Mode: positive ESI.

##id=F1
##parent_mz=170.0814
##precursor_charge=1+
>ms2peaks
152.071  100 (C8H10NO2+ (H2O lost));
170.081  64 (C8H12NO3+ (precursor));
134.060  18 (C8H8NO+ (2 H2O lost));
147.050  10;
99.055  9;
126.055  8 (C6H8NO2+ (C2H4O lost));
147.014  7;
103.024  7;
124.076  6 (C7H10NO+ (CH2O2 lost));
147.033  5;
84.045  5 (C4H6NO+ (C4H6O2 lost));
121.035  4;
119.019  4;
138.055  4;
110.060  3;
165.061  3;
155.058  3;
129.040  3;
152.105  2;
129.021  2;
133.035  2;
109.076  2;
102.022  2;
142.086  2;
100.076  2;
81.034  2;
100.025  2;
142.035  2
Annotation: C8H12NO3+; most likely C8H11NO3 as [M+H]+. No structure assigned. (p = 0.90). Elutes at 0.4 min.
Ranked candidates for C8H11NO3 [M+H]+: pyridoxine, Cc1ncc(CO)c(CO)c1O (0.38) | none of these (0.62)

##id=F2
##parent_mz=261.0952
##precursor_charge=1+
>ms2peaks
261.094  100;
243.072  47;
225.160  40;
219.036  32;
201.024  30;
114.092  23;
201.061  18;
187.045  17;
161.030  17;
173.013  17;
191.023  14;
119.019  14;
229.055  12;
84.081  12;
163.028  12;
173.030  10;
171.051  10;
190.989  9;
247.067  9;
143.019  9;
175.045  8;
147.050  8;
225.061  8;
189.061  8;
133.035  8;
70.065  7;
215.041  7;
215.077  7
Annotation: By mass alone: 114.092 C6H12NO+, 84.081 C5H10N+, 70.065 C4H8N+. Often a marker: 84.081 (lysine or pipecolate immonium); isomers are possible. No formula scored well. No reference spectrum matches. Elutes at 0.4 min.

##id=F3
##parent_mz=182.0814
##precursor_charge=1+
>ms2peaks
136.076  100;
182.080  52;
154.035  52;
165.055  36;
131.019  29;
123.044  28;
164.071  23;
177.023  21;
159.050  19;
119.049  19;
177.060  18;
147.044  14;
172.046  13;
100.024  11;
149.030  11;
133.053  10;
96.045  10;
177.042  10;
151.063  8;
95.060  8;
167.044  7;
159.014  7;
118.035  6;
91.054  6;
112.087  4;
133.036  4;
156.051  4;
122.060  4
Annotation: Mass differences fit NH3 to 165.055, H2O to 164.071, H2O + NH3 to 147.044, CH2O2 to 136.076. By mass alone: 136.076 C8H10NO+, 123.044 C7H7O2+, 96.045 C5H6NO+, 91.054 C7H7+. Often a marker: 136.076 (tyrosine immonium); isomers are possible. No formula scored well. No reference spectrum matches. Elutes at 0.4 min.

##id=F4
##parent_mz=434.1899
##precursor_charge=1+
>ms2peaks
434.190  100 (C17H32N5O4S2+ (precursor));
169.097  32 (C8H13N2O2+);
201.069  19;
72.081  14 (C4H10N+);
127.087  10 (C6H11N2O+);
323.156  10;
392.181  6;
416.177  6;
70.066  5 (C4H8N+);
112.112  5 (C7H14N+);
240.171  4 (C12H22N3O2+);
272.143  4 (C12H22N3O2S+);
235.058  3;
306.129  3;
374.167  3 (C15H28N5O2S2+ (C2H4O2 lost));
112.040  3 (C5H6NO2+);
257.198  3 (C12H25N4O2+);
159.059  3 (C6H11N2OS+);
183.113  3 (C9H15N2O2+);
289.169  2 (C12H25N4O2S+);
75.092  2 (C3H11N2+);
304.116  2;
98.096  2 (C6H12N+);
417.164  2 (C17H29N4O4S2+ (NH3 lost));
110.097  2 (C7H12N+);
84.081  2 (C5H10N+);
222.159  2;
215.086  2
Annotation: C17H32N5O4S2+; most likely C17H31N5O4S2 as [M+H]+. No structure assigned. Class: Carboxylic acids and derivatives. (p = 0.87). Elutes at 0.4 min.

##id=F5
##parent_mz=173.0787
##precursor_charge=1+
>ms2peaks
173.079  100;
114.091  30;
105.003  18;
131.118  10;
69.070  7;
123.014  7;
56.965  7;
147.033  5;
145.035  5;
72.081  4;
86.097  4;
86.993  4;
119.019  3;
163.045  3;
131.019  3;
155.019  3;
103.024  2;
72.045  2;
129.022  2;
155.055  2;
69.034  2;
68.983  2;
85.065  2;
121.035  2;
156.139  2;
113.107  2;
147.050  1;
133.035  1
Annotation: No formula scored well. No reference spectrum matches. Elutes at 0.4 min.

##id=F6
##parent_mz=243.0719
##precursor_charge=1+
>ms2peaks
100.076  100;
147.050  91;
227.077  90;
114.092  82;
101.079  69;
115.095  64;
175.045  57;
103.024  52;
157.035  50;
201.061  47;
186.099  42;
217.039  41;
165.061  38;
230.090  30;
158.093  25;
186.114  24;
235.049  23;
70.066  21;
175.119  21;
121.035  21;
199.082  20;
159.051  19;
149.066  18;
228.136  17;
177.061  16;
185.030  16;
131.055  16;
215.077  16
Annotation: Mass differences fit CO to 215.077, C2H2O to 201.061, CO2 to 199.082. No formula scored well. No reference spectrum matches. Elutes at 0.4 min.

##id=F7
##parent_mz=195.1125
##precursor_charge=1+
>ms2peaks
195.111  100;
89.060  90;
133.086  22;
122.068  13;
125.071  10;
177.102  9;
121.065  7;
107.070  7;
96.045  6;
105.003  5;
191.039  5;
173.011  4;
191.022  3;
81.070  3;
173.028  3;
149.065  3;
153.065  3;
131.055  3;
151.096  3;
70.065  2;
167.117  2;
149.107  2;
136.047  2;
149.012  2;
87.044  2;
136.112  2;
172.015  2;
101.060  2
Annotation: By mass alone: 125.071 C6H9N2O+, 121.065 C8H9O+, 96.045 C5H6NO+, 89.060 C4H9O2+. Often a marker: 89.060 (polyethylene glycol unit); isomers are possible. Ranked ion formulas (unconfirmed): C10H15N2O2+, score 0.37. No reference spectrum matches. Elutes at 0.4 min.

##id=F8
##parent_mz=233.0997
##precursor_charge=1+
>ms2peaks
233.100  100 (C8H18NaO6+ (precursor));
215.090  98 (C8H16NaO5+ (H2O lost));
174.056  3;
119.017  3;
142.123  3;
114.092  2;
201.159  2;
215.042  2;
205.039  2;
163.028  2;
159.050  2;
56.965  2;
175.046  2;
215.175  2;
161.013  1;
133.035  1;
86.097  1;
115.087  1;
177.061  1;
71.050  1
Annotation: Ion formula probably C8H18NaO6+. This scan alone may not settle the call. (p = 0.82). Elutes at 0.5 min.

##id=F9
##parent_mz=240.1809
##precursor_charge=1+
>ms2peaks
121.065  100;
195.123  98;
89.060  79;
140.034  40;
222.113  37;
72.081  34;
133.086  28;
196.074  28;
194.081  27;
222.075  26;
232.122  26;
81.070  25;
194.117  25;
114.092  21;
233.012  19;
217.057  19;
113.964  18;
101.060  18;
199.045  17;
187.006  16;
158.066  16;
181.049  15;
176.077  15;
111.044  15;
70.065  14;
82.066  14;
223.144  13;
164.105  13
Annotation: The ion is C10H26NO5+. This scan alone may not settle the call. Elutes at 0.5 min.

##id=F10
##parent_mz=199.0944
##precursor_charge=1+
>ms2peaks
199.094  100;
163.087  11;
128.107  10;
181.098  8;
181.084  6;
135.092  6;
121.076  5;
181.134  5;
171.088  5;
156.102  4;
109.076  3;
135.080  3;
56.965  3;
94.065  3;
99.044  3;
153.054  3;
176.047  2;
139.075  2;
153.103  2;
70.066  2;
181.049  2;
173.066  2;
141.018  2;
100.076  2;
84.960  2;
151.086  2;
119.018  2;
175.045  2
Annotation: Mass differences fit H2O to 181.084. By mass alone: 171.088 C6H11N4O2+, 153.103 C8H13N2O+, 153.054 C8H9O3+, 135.092 C8H11N2+, 121.076 C7H9N2+, 109.076 C6H9N2+, 94.065 C6H8N+, 70.066 C4H8N+. Often a marker: 70.066 (proline immonium); isomers are possible. No formula scored well. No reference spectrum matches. Elutes at 0.5 min.

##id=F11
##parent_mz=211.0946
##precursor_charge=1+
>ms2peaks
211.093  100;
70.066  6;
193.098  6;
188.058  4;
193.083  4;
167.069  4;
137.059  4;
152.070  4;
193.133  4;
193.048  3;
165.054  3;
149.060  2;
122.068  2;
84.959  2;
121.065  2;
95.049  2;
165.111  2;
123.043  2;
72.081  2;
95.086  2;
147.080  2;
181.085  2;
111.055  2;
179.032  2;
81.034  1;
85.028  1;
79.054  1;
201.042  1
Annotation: Mass differences fit H2O to 193.083, CH2O to 181.085. By mass alone: 121.065 C8H9O+, 95.086 C7H11+, 95.049 C6H7O+, 85.028 C4H5O2+, 72.081 C4H10N+, 70.066 C4H8N+. Often a marker: 70.066 (proline immonium); isomers are possible. No formula scored well. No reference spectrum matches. Elutes at 0.5 min.

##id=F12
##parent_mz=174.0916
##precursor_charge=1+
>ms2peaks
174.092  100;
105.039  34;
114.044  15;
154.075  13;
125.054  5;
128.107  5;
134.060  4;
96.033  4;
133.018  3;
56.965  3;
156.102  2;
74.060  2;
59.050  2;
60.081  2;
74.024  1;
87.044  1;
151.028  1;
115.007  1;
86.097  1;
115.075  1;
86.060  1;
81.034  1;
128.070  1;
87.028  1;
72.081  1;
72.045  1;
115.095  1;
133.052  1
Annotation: Ion formula probably C11H12NO+. The call may need more than this one scan. Elutes at 0.6 min.

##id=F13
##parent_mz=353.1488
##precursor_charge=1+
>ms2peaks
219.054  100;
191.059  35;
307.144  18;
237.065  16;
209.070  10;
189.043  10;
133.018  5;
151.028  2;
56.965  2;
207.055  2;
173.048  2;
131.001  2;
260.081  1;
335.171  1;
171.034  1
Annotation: Mass differences fit CH2O2 to 307.144. Ranked ion formulas (unconfirmed): C16H27NaO5P+, score 0.12. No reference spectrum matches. Elutes at 0.6 min.

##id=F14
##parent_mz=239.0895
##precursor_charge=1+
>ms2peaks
89.060  100 (C4H9O2+);
239.089  49 (C10H16NaO5+ (precursor));
133.086  34 (C6H13O3+);
193.134  6;
107.071  4 (C4H11O3+);
114.091  4;
177.112  4;
151.097  3;
221.079  3;
193.069  2;
193.105  2;
221.128  2;
160.076  2;
195.122  2;
181.047  2;
108.044  2;
87.045  1;
86.097  1;
194.082  1;
148.855  1;
175.122  1;
125.059  1
Annotation: C10H16NaO5+; most likely C10H16O5 as [M+Na]+. No structure assigned. This scan alone may not settle the call. (p = 0.86). Elutes at 0.6 min.

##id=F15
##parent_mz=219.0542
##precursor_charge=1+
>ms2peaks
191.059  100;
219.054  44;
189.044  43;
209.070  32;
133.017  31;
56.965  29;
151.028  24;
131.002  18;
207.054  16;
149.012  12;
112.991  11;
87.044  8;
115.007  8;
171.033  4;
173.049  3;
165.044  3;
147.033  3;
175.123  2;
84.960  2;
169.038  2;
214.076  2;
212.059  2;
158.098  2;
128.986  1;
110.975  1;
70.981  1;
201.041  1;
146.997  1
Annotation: Reads as calcium adduct ion (CaC7H15O5+). (p = 0.96). Elutes at 0.6 min.

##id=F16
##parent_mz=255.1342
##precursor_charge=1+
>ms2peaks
160.076  100 (C10H10NO+ (C2H9NO3 lost));
84.081  57 (C5H10N+);
219.114  55 (C12H15N2O2+ (2 H2O lost));
237.127  40;
237.160  39;
227.139  34 (C11H19N2O3+ (CO lost));
191.070  30 (C11H11O3+ (CH8N2O lost));
175.124  29 (C11H15N2+ (CH4O4 lost));
148.113  29 (C10H14N+);
191.119  27 (C11H15N2O+ (CH2O2 + H2O lost));
219.149  26;
237.021  25;
71.049  20 (C4H7O+);
227.951  20
Annotation: C12H19N2O4+; most likely C12H18N2O4 as [M+H]+. No structure assigned. (p = 0.82). Elutes at 0.6 min.
Ranked candidates for C12H18N2O4 [M+H]+: pyrraline, NC(CCCCn1c(C=O)ccc1CO)C(=O)O (0.31) | none of these (0.69)

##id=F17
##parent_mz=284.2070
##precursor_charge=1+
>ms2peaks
239.149  100 (C10H23O6+ (C2H7N lost));
89.060  72 (C4H9O2+);
133.086  65 (C6H13O3+);
177.112  11;
151.097  5 (C6H15O4+);
195.123  5 (C8H19O5+ (C4H11NO lost));
284.206  4 (C12H30NO6+ (precursor));
107.070  2;
266.186  2;
87.044  1
Annotation: [M+NH4]+ of C12H26O6; best candidate, uncertain: 3,6,9,12,15-Pentaoxaheptadecan-1-ol, CCOCCOCCOCCOCCOCCO. Class: Organooxygen compounds. (p = 0.55). Elutes at 0.7 min.
Ranked candidates for C12H26O6 [M+NH4]+: 3,6,9,12,15-Pentaoxaheptadecan-1-ol, CCOCCOCCOCCOCCOCCO (0.55) | none of these (0.45)

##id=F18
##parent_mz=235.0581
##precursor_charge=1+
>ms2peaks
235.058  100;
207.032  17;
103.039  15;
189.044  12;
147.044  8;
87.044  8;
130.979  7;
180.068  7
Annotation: Ion formula probably C10H12NaO5+. Another ion of the same compound would help confirm this. Elutes at 0.7 min.

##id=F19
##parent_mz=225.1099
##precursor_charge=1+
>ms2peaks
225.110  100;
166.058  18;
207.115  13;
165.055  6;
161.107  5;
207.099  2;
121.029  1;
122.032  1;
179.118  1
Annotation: Mass differences fit H2O to 207.099. By mass alone: 161.107 C10H13N2+. No formula scored well. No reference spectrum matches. Elutes at 0.7 min.

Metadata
Organism: Homo sapiens
Acquired on: Q Exactive
Study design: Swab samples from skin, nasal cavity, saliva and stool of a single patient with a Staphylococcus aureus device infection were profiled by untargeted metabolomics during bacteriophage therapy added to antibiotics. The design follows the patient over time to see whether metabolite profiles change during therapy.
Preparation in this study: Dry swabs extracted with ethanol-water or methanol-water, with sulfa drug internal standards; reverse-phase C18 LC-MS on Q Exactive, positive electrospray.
Clinical group: Staphylococcus aureus device infection
Extract: ethanol-water (9:1)
Method: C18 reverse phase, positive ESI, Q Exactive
Treatment: bacteriophage therapy with antibiotics
Time: day 6
Material: feces swab
Data set: Bacteriophage
